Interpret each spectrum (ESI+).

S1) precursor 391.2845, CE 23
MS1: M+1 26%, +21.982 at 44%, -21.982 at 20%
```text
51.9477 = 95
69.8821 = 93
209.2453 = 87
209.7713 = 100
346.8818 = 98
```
Ion formula probably C24H39O4+. Some main peaks are unassigned, so the spectrum may be mixed. Retention time: 2.7 min.

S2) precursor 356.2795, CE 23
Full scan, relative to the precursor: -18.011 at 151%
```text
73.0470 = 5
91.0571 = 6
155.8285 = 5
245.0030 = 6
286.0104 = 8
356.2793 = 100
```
Reads as siloxane background ion. This scan alone may not settle the call. Retention time: 2.6 min.

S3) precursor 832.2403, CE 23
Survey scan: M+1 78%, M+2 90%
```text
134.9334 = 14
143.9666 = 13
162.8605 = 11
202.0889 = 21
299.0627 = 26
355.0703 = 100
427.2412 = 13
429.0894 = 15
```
Reads as siloxane background ion. This scan alone may not settle the call. Retention time: 2.7 min.

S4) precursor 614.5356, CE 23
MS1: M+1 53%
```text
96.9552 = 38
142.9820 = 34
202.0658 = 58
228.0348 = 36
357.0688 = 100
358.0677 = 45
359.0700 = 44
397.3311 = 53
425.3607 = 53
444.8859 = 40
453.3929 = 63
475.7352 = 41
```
Ion formula probably C36H72NO6+. Some main peaks are unassigned, so the spectrum may be mixed. Retention time: 2.7 min.

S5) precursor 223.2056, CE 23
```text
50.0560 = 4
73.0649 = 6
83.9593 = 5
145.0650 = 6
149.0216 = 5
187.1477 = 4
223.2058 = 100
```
Ion formula probably C15H27O+. The spectrum may be mixed. Retention time: 2.6 min.

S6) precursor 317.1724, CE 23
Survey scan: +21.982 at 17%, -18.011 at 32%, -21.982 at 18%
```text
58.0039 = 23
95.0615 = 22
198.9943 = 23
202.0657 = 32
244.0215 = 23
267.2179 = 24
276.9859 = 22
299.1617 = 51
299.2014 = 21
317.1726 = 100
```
Ion formula probably C17H26NaO4+. This ion alone may not settle the call. Retention time: 2.6 min.

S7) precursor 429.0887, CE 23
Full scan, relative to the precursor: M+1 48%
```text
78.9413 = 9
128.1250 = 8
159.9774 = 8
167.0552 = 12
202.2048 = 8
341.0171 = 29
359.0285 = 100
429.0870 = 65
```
Reads as siloxane background ion. Retention time: 2.7 min.

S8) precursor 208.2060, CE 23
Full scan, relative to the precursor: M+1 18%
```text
57.0699 = 1 "C4H9+"
72.9316 = 1
83.0856 = 1 "C6H11+"
85.1012 = 1 "C6H13+"
95.0855 = 1 "C7H11+"
109.1011 = 1 "C8H13+ (loss of C6H13N)"
121.1013 = 1 "C9H13+ (loss of C5H13N)"
124.1120 = 2 "C8H14N+ (loss of C6H12)"
125.0960 = 2
135.0803 = 1
135.1167 = 2 "C10H15+ (loss of C4H11N)"
151.1476 = 1 "C11H19+ (loss of C3H7N)"
152.1425 = 1 "C10H18N+ (loss of C4H8)"
153.1275 = 2
191.1796 = 2 "C14H23+ (loss of NH3)"
208.2059 = 100 "C14H26N+ (precursor)"
```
Likely formula C14H25N ([M+H]+, ion C14H26N+). Retention time: 2.6 min.
Structure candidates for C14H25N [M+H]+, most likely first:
- 10% tetradec-7-enenitrile, CCCCCCC=CCCCCCC#N
- 90% other

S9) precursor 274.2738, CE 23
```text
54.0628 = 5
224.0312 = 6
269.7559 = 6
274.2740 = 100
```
Ion formula probably C16H36NO2+. The spectrum may be mixed. Retention time: 2.6 min.

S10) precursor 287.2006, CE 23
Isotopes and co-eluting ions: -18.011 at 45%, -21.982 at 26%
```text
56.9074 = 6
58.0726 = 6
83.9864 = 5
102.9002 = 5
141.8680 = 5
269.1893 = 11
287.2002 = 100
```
Ion formula probably C19H27O2+. Retention time: 2.7 min.

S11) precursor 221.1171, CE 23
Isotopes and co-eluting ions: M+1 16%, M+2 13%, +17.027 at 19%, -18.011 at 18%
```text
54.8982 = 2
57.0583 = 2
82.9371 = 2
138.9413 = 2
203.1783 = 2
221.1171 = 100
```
Ion formula probably C13H17O3+. This scan alone may not settle the call. Retention time: 2.6 min.

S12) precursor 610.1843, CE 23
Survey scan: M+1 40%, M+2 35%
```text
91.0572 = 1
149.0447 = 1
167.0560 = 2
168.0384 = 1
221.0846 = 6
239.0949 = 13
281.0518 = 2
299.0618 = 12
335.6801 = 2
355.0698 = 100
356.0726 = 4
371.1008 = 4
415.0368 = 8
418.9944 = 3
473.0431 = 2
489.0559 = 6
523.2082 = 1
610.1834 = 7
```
Reads as siloxane background ion. Retention time: 2.7 min.

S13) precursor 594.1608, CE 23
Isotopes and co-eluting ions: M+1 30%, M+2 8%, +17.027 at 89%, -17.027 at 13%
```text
65.8932 = 7
69.9909 = 7
109.0492 = 7 "C3H9O4+"
130.0132 = 6 "C4H4NO4+"
169.8091 = 7
252.0759 = 8
257.2162 = 9
272.9007 = 7
331.6993 = 7
369.9974 = 7
492.2703 = 7
577.1326 = 100 "C30H25O12+ (loss of NH3)"
```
Ion formula probably C30H28NO12+. This scan alone may not settle the call. Retention time: 2.6 min.

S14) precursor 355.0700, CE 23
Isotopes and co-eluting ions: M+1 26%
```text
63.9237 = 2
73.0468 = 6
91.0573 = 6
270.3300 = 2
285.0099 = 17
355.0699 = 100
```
Reads as siloxane background ion. Retention time: 2.6 min.

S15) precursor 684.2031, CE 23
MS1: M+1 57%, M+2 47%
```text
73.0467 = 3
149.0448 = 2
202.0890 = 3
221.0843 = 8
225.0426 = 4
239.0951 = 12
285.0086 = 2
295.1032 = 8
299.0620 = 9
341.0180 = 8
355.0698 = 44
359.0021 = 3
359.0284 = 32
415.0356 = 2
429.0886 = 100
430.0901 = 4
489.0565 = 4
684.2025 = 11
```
Reads as siloxane background ion. Retention time: 2.7 min.

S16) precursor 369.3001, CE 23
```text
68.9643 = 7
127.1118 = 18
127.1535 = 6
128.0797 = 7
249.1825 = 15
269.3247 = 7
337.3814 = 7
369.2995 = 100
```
Ion formula probably C22H41O4+. The spectrum may be mixed. Retention time: 2.7 min.

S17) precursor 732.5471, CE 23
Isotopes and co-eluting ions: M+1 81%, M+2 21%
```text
80.9478 = 15
117.0910 = 100 "C6H13O2+"
135.9114 = 16
159.1689 = 14
175.1329 = 90 "C9H19O3+"
233.1747 = 32 "C12H25O4+"
338.1949 = 15
382.9763 = 17
563.0967 = 15
```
[M+NH4]+ of C36H74O13; best candidate, uncertain: PPG (12), CC(O)COC(C)COC(C)COC(C)COC(C)COC(C)COC(C)COC(C)COC(C)COC(C)COC(C)COC(C)CO. Likely class: Organooxygen compounds. Retention time: 2.6 min.
Structure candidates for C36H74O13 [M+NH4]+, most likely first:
- 65% PPG (12), CC(O)COC(C)COC(C)COC(C)COC(C)COC(C)COC(C)COC(C)COC(C)COC(C)COC(C)COC(C)CO
- 35% other

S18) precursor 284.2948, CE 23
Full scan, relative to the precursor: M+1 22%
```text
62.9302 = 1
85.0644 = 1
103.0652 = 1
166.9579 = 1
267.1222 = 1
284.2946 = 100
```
Ion formula probably C18H38NO+. Retention time: 2.7 min.

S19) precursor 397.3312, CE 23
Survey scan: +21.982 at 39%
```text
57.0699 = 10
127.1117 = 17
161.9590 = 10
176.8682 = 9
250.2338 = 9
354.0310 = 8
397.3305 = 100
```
Ion formula probably C24H45O4+. Possibly formed in the source. Retention time: 2.6 min.

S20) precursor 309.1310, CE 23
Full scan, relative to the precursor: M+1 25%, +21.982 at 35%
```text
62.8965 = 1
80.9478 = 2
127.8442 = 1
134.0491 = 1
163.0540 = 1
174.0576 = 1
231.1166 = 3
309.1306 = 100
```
Ion formula probably C14H22NaO6+. This ion alone may not settle the call. Retention time: 2.7 min.

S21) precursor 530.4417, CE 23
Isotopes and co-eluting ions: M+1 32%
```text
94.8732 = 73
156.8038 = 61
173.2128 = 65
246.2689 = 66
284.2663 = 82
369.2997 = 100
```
Ion formula probably C30H60NO6+. Retention time: 2.7 min.

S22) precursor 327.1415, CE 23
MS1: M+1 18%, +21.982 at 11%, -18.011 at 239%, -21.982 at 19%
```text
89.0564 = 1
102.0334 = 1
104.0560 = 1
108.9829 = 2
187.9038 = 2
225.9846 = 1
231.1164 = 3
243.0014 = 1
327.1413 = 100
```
Ion formula probably C14H24NaO7+. This scan alone may not settle the call. Retention time: 2.6 min.

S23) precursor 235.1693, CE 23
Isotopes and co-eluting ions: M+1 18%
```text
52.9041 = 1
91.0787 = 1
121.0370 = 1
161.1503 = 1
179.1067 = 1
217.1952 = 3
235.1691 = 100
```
The ion is C15H23O2+. This scan alone may not settle the call. Retention time: 2.6 min.

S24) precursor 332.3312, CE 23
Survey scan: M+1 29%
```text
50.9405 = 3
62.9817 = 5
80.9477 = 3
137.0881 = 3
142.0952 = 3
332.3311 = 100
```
Ion formula probably C23H42N+. Retention time: 2.7 min.

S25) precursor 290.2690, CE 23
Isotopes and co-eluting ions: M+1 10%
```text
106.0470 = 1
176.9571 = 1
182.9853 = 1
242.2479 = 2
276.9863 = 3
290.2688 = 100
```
Ion formula probably C16H36NO3+. Retention time: 2.7 min.

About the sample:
Organism or sample type: Homo sapiens
Instrument: Thermo Orbitrap Exploris 240
Study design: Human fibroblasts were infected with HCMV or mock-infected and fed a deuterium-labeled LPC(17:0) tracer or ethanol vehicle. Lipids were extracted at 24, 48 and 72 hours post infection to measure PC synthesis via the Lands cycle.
This injection: material: cultured fibroblast cells; time: 72 hours post infection; strain: HFF-hTERT fibroblasts; treatment: HCMV infection (TB40/E-GFP); sample source: Primary human fibroblast cells (HFF)
Study: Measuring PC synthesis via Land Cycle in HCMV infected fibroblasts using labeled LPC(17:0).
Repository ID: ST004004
